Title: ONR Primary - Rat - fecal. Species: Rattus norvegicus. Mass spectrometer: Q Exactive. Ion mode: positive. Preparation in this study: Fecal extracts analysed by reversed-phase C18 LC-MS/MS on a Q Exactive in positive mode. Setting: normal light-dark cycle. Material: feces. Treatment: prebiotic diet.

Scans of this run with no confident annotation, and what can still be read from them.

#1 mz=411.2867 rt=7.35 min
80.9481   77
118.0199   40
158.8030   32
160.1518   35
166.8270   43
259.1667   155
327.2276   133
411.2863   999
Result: Tentative composition C25H40NaO3+. This scan alone may not settle the call.

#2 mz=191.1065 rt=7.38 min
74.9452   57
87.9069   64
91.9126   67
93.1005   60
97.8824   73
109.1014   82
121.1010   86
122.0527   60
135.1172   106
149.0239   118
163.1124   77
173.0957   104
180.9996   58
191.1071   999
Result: Tentative composition C12H15O2+.

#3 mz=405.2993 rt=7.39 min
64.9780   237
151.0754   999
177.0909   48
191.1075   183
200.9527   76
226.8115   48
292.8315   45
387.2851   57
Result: Tentatively 11'-Carboxy-gamma-chromanol, Cc1c(O)cc2c(c1C)OC(C)(CCCC(C)CCCC(C)CCC(=O)O)CC2 or a related isomer (C25H40O4, [M+H]+). Confidence 0.51.
Structure candidates for C25H40O4 [M+H]+, most likely first: 11'-Carboxy-gamma-chromanol, Cc1c(O)cc2c(c1C)OC(C)(CCCC(C)CCCC(C)CCC(=O)O)CC2: 0.42; something else: 0.58
Peak formulas, by exact mass: 151.0754 = C9H11O2+; 177.0909 = C11H13O2+; 191.1075 = C12H15O2+

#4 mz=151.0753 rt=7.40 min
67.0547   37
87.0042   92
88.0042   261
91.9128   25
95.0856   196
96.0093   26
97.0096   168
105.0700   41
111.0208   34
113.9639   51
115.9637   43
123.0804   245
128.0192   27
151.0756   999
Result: Ion formula C9H11O2+; adduct and structure open. This scan alone may not settle the call.

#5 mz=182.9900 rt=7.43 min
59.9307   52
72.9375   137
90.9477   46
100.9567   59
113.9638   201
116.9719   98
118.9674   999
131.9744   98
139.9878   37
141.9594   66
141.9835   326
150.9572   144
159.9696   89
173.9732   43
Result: Likely inorganic or metal-containing ion. Confidence 0.80.

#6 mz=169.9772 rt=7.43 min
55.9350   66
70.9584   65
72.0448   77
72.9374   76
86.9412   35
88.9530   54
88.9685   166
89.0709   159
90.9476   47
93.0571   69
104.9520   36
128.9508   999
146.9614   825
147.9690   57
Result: Likely inorganic or metal-containing ion. Confidence 0.80.

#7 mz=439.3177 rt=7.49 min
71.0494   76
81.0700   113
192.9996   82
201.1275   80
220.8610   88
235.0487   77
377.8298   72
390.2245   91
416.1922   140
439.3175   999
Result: Tentative composition C27H44NaO3+. This scan alone may not settle the call.

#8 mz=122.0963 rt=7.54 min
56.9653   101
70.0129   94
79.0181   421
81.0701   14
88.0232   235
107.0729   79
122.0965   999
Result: Ion formula C8H12N+; adduct and structure open. This scan alone may not settle the call.

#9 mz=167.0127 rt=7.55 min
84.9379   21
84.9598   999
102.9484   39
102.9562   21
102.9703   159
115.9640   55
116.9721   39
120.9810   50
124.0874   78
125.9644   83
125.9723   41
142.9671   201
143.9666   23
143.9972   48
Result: Likely inorganic or metal-containing ion. Confidence 0.80.

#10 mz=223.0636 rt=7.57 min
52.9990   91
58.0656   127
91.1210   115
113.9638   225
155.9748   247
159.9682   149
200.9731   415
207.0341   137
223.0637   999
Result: Likely inorganic or metal-containing ion. This scan alone may not settle the call. Confidence 0.78.

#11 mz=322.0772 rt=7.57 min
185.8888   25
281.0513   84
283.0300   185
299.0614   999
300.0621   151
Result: Likely siloxane background ion. Confidence 0.95.

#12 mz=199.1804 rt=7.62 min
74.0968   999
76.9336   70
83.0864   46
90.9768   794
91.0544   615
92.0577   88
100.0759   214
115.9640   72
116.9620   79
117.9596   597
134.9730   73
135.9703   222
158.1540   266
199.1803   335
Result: Tentative composition C11H23N2O+. Likely class: Organic carbonic acids and derivatives. Confidence 0.61.
Structure candidates for C11H22N2O [M+H]+, most likely first: 3-cyclohexyl-1,1-diethylurea, CCN(CC)C(=O)NC1CCCCC1: 0.49; something else: 0.51
Peak formulas, by exact mass: 74.0968 = C4H12N+ loss of C7H11NO; 83.0864 = C6H11+ loss of C5H12N2O; 91.0544 = C7H7+ loss of C4H16N2O; 100.0759 = C5H10NO+ loss of C6H13N; 158.1540 = C9H20NO+ loss of C2H3N; 199.1803 = precursor

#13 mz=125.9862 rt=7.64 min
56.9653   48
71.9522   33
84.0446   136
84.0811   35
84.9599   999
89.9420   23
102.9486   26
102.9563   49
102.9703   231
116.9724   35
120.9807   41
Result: Probably not a sample metabolite as such: calcium adduct ion, CaC3H4NO2+. Confidence 0.65.

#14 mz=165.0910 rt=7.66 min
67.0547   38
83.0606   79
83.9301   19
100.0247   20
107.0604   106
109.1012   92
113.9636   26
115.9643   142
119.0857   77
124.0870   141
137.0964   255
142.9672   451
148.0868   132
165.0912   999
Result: Likely formula C10H12O2 ([M+H]+, ion C10H13O2+).

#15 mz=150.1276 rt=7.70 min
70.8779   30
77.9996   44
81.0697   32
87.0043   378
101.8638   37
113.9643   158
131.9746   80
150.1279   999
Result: Tentative composition C10H16N+.

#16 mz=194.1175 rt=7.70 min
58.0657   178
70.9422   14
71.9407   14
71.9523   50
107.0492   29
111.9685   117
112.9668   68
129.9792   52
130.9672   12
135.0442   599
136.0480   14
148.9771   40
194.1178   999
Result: Likely formula C11H16NO2 ([M]+, ion C11H16NO2+). Confidence 0.75.
Structure candidates for C11H16NO2 [M]+, most likely first: (4-carboxyphenyl)methyl-trimethylazanium, C[N+](C)(C)Cc1ccc(C(=O)O)cc1: 0.53; something else: 0.47
Peak formulas, by exact mass: 58.0657 = C3H8N+ loss of C8H8O2; 107.0492 = C7H7O+ loss of C4H9NO; 135.0442 = C8H7O2+ loss of C3H9N; 194.1178 = precursor

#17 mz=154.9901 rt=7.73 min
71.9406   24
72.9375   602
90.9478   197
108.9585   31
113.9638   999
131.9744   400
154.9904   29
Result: Likely inorganic or metal-containing ion. Confidence 0.80.

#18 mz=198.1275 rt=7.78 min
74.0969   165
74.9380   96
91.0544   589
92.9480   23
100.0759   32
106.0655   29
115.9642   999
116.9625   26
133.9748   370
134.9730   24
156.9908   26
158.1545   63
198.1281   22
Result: Ion formula C14H16N+; adduct and structure open. Much of the strong signal is not assigned to this ion.

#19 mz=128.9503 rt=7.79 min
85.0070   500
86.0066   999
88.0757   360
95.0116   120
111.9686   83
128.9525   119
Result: Tentative composition C2H3Cl2O2+. Much of the strong signal is not assigned to this ion.

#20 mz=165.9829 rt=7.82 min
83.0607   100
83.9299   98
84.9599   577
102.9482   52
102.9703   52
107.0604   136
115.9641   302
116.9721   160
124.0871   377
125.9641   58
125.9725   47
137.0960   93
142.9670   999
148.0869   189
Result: Likely inorganic or metal-containing ion. Confidence 0.80.

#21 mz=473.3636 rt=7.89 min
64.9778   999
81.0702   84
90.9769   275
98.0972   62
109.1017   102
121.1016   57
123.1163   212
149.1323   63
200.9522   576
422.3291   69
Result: Tentative composition C30H49O4+. Much of the strong signal is not assigned to this ion.

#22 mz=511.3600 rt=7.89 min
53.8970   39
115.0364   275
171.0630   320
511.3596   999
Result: Tentative composition C27H52NaO7+. Confidence 0.59.
Peak formulas, by exact mass: 115.0364 = C3H8NaO3+; 171.0630 = C6H12NaO4+; 511.3596 = precursor

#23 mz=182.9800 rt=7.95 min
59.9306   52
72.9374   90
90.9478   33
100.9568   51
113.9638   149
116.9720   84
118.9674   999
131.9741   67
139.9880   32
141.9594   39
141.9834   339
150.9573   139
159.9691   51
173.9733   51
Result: Likely inorganic or metal-containing ion. Confidence 0.80.

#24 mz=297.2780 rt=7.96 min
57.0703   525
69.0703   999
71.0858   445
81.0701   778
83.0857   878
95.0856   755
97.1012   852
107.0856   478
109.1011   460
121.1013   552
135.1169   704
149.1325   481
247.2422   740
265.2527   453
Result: A weak lead: FA 18:1 methyl ester, C19H36O2, [M+H]+. Confidence 0.65.
Peak formulas, by exact mass: 57.0703 = C4H9+; 69.0703 = C5H9+; 71.0858 = C5H11+; 81.0701 = C6H9+; 83.0857 = C6H11+; 95.0856 = C7H11+; 97.1012 = C7H13+; 107.0856 = C8H11+ loss of C11H26O2; 109.1011 = C8H13+ loss of C11H24O2; 121.1013 = C9H13+ loss of C10H24O2; 135.1169 = C10H15+ loss of C9H22O2; 149.1325 = C11H17+ loss of C8H20O2; 247.2422 = C18H31+ loss of CH6O2; 265.2527 = C18H33O+ loss of CH4O

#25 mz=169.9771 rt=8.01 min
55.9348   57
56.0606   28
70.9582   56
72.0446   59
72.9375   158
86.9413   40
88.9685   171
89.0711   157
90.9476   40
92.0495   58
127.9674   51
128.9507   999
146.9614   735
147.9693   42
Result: Likely inorganic or metal-containing ion. Confidence 0.80.

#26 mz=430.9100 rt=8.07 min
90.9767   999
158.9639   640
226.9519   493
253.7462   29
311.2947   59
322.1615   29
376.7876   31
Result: Likely inorganic or metal-containing ion. Confidence 0.80.

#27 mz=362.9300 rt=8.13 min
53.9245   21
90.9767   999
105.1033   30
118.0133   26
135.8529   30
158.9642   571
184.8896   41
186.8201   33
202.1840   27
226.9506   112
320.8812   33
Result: Probably not a sample metabolite as such: salt cluster ion, C2H9O10SNa6+. Confidence 0.97.

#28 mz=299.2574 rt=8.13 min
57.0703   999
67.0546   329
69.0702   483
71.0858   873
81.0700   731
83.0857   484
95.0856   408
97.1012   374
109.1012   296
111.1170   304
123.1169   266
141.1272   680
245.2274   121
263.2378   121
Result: Likely formula C18H34O3 ([M+H]+, ion C18H35O3+). Confidence 0.82.
Structure candidates for C18H34O3 [M+H]+, most likely first: 9-Oxooctadecanoic acid, CCCCCCCCCC(=O)CCCCCCCC(=O)O: 0.30; 10-Oxooctadecanoic acid, CCCCCCCCC(=O)CCCCCCCCC(=O)O: 0.05; FA 18:1+1O, CCCCCCCCC1OC1CCCCCCCC(=O)O: 0.04; something else: 0.61
Peak formulas, by exact mass: 57.0703 = C4H9+; 67.0546 = C5H7+; 69.0702 = C5H9+; 71.0858 = C5H11+; 81.0700 = C6H9+; 83.0857 = C6H11+; 95.0856 = C7H11+; 97.1012 = C7H13+; 109.1012 = C8H13+ loss of C10H22O3; 111.1170 = C8H15+ loss of C10H20O3; 123.1169 = C9H15+ loss of C9H20O3; 141.1272 = C9H17O+ loss of C9H18O2; 245.2274 = C18H29+ loss of 3 H2O; 263.2378 = C18H31O+ loss of 2 H2O

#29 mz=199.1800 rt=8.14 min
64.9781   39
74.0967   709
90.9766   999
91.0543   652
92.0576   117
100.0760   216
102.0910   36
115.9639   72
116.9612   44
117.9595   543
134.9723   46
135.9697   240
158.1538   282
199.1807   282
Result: Tentative composition C11H23N2O+.
